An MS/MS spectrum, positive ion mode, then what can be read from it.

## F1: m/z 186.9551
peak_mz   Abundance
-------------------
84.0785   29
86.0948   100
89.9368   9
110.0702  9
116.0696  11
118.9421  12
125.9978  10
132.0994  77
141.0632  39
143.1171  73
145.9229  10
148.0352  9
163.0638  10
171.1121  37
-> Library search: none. No formula scored well. Retention time: 32 s.

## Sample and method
Study organism: Homo sapiens
Acquired on: maXis
Medium: brain heart infusion broth
Strain: Clostridium cadaveris CC40 001C
Material: culture supernatant
Method: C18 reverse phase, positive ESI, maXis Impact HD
Extract: SPE, 100% methanol elution
Setting: anaerobic
Project: HMP cultures full set
Keywords: bacteria, cultures, gut
Accession: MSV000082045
